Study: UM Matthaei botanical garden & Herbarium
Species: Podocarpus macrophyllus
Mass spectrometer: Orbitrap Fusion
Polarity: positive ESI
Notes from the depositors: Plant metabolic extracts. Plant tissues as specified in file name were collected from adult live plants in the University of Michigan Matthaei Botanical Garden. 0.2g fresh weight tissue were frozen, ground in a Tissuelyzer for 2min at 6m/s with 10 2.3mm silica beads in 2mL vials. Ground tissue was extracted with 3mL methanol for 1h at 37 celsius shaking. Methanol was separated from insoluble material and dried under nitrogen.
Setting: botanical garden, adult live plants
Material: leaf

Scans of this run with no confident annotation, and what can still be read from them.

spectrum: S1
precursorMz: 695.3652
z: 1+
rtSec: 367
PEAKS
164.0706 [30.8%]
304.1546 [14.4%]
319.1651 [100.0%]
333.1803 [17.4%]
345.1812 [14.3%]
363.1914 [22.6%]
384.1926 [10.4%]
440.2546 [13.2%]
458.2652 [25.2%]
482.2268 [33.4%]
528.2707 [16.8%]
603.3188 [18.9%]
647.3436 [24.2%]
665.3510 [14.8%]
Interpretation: Tentative formulas, best first: C37H51N4O9+, score 0.26.

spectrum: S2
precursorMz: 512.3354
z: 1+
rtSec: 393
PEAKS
86.0969 [6.0%] C5H12N+
104.1073 [82.0%] C5H14NO+
184.0733 [100.0%] C5H15NO4P+
258.1098 [2.3%]
494.3239 [13.5%] C24H49NO7P+ (loss of H2O)
512.3346 [45.1%] C24H51NO8P+ precursor
Interpretation: Tentatively the lipid LPC 16:0;O (C24H50NO8P, [M+H]+).

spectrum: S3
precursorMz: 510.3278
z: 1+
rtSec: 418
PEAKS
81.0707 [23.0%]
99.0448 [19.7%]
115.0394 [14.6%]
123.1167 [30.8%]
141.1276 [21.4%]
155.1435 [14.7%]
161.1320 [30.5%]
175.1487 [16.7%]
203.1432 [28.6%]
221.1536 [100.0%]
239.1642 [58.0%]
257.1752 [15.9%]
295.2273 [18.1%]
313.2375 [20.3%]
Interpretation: Small ions: 155.1435 C10H19O+, 141.1276 C9H17O+, 123.1167 C9H15+, 115.0394 C5H7O3+. Tentative formulas, best first: C24H48NO10+, score 0.38.

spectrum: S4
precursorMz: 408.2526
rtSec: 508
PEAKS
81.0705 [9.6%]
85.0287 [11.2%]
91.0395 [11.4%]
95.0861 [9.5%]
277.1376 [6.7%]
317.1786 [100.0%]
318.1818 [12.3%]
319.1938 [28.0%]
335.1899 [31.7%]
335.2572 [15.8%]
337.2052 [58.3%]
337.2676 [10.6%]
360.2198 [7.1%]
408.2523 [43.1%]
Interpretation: Small ions: 95.0861 C7H11+, 91.0395 C3H7O3+, 85.0287 C4H5O2+.
